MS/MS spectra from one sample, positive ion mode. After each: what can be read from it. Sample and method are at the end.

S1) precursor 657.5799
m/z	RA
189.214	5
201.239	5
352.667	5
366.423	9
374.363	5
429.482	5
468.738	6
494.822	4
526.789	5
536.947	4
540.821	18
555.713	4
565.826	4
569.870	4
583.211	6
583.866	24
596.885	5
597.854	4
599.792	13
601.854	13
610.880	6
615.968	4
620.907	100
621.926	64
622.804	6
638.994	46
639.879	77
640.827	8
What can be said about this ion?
Ion formula C43H77O4+; adduct and structure open. A better scan would help confirm this. RT 3321 s.

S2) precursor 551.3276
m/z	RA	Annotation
95.086	2
251.047	2
327.078	37	C18H16O4P+
383.140	100	C22H24O4P+
439.203	100	C26H32O4P+
495.265	19	C30H40O4P+
Identity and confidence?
[M+H]+ of C34H47O4P; a weak lead is bis(2,4-ditert-butylphenyl) phenyl phosphate, CC(C)(C)c1ccc(OP(=O)(Oc2ccccc2)Oc2ccc(C(C)(C)C)cc2C(C)(C)C)c(C(C)(C)C)c1 or something close to it. (p = 0.52). RT 3307 s.
Chance of each structure for C34H47O4P [M+H]+: 33% bis(2,4-ditert-butylphenyl) phenyl phosphate, CC(C)(C)c1ccc(OP(=O)(Oc2ccccc2)Oc2ccc(C(C)(C)C)cc2C(C)(C)C)c(C(C)(C)C)c1; 67% none of these

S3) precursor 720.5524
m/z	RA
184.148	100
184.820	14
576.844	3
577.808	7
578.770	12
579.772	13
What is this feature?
Ion formula probably C39H79NO8P+. A better scan would help confirm this. Some main peaks are unassigned, so the spectrum may be mixed. RT 3258 s.

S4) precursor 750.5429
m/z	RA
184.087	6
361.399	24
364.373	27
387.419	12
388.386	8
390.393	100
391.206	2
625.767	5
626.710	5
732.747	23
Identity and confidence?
Ion formula C43H77NO7P+; adduct and structure open. A better scan would help confirm this. Some main peaks are unassigned, so the spectrum may be mixed. RT 3386 s.

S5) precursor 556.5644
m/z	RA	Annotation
256.263	27	C16H34NO+
264.269	21	C18H34N+
268.300	89	C18H38N+
270.279	15	C17H36NO+
282.279	39	C18H36NO+
284.295	19	C18H38NO+
296.331	87	C20H42N+
300.290	29	C18H38NO2+
366.410	28	C25H52N+
380.425	29	C26H54N+
408.457	33	C28H58N+
412.415	84	C26H54NO2+
422.472	18	C29H60N+
426.431	58	C27H56NO2+
436.488	20	C30H62N+
440.446	49	C28H58NO2+
450.504	20	C31H64N+
454.462	95	C29H60NO2+
464.520	20	C32H66N+
468.477	100	C30H62NO2+
478.536	18	C33H68N+
482.493	92	C31H64NO2+
496.509	96	C32H66NO2+
510.524	93	C33H68NO2+
522.562	18
524.540	16	C34H70NO2+
538.560	41
556.567	66	precursor
What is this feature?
Ion C35H74NO3+, likely [M+H]+ of C35H73NO3; structure open. (p = 0.83). RT 3286 s.

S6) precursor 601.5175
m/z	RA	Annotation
91.054	5	C7H7+
93.070	14	C7H9+
95.086	70	C7H11+
97.101	24	C7H13+
105.070	4	C8H9+
107.086	13	C8H11+
109.101	37	C8H13+
111.117	10	C8H15+
113.096	7	C7H13O+
119.086	6	C9H11+
121.101	28	C9H13+
123.117	16	C9H15+
133.101	7	C10H13+
135.117	22	C10H15+
137.132	14	C10H17+
139.112	6	C9H15O+
147.117	7	C11H15+
149.132	16	C11H17+
151.148	6	C11H19+
161.133	8	C12H17+
163.148	9	C12H19+
165.164	4	C12H21+
175.148	4	C13H19+
245.226	5	C18H29+
247.242	6	C18H31+
263.237	8	C18H31O+
265.252	17	C18H33O+
601.518	100	precursor
What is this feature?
Ion C39H69O4+, likely [M+H-H2O]+ of C39H70O5; structure open. (p = 0.84). RT 3307 s.

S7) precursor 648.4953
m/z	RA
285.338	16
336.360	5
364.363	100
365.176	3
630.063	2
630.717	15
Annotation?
Ion formula C35H71NO7P+; adduct and structure open. A better scan would help confirm this. RT 3313 s.

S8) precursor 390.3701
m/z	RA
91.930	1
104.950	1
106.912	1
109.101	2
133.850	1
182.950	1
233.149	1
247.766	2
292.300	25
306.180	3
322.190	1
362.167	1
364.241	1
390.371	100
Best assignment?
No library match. Tentative formulas, best first: C26H48NO+ (score 0.09, explains 34%). Low-mass fragments fit 109.101 C8H13+. RT 3299 s.

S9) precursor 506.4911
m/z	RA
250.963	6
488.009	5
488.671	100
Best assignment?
Ion formula C33H64NO2+; adduct and structure open. A better scan would help confirm this. Some main peaks are unassigned, so the spectrum may be mixed. RT 3306 s.

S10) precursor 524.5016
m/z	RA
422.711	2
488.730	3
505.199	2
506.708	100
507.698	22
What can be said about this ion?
Ion formula probably C33H66NO3+. A better scan would help confirm this. RT 3310 s.

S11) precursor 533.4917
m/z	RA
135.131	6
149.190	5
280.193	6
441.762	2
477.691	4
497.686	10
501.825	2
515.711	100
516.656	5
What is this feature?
Ion formula C35H65O3+; adduct and structure open. A better scan would help confirm this. Some main peaks are unassigned, so the spectrum may be mixed. RT 3344 s.

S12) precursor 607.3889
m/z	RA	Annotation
95.086	3
439.203	21	C26H32O4P+
495.266	100	C30H40O4P+
551.329	28	C34H48O4P+
607.391	2	precursor
What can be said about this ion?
Ion C38H56O4P+, likely [M+H]+ of C38H55O4P; structure open. Likely class: Organic phosphoric acids and derivatives. (p = 0.87). RT 3360 s.
Chance of each structure for C38H55O4P [M+H]+: 16% CC(C)(C)c1ccc(OP(=O)(Oc2ccc(C(C)(C)C)cc2C(C)(C)C)Oc2ccc(C(C)(C)C)cc2C(C)(C)C)cc1 (in silico); 4% (2-tert-butylphenyl) bis(2,4-ditert-butylphenyl) phosphate, CC(C)(C)c1ccc(OP(=O)(Oc2ccccc2C(C)(C)C)Oc2ccc(C(C)(C)C)cc2C(C)(C)C)c(C(C)(C)C)c1; 80% none of these

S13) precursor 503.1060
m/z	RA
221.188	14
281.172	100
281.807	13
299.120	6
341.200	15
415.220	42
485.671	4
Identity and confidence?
Likely siloxane background ion. A better scan would help confirm this. (p = 0.93). RT 3373 s.

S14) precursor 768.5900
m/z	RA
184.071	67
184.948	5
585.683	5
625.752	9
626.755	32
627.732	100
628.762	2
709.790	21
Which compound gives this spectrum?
Ion formula probably C44H83NO7P+. Some main peaks are unassigned, so the spectrum may be mixed. RT 3324 s.

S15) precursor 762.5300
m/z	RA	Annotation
184.073	100	C5H15NO4P+
185.077	12
186.078	10
187.081	2
What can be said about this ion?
Ion C40H77NO10P+, likely [M+H]+ of C40H76NO10P; structure open. (p = 0.97). RT 3303 s.

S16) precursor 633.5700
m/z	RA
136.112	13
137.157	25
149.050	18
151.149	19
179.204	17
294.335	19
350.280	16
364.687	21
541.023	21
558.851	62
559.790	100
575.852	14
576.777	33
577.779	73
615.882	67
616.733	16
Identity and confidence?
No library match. No formula scored well. Low-mass fragments fit 151.149 C11H19+, 136.112 C9H14N+. RT 3262 s.

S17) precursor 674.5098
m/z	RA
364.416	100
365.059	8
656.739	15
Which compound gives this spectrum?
Ion formula probably C37H73NO7P+. Some main peaks are unassigned, so the spectrum may be mixed. RT 3388 s.

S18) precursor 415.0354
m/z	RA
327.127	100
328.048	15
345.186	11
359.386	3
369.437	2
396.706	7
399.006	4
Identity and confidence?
Likely inorganic or metal-containing ion. A better scan would help confirm this. (p = 0.78). RT 3373 s.

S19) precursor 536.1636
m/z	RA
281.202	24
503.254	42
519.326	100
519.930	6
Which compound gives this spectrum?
Likely siloxane background ion. A better scan would help confirm this. (p = 0.93). RT 3370 s.

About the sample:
Source: Homo sapiens
Acquired on: LTQ Orbitrap Velos
Preparation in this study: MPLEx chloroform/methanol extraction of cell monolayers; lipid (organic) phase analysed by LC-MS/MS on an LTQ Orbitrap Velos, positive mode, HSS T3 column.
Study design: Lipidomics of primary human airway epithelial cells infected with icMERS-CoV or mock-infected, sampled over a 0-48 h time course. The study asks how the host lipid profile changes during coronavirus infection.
This injection: method: lipidomics LC-MS/MS positive mode, HSS T3 column, LTQ Orbitrap Velos; material: primary human airway epithelial cells; treatment: icMERS-CoV infection; time: 48 h
Project: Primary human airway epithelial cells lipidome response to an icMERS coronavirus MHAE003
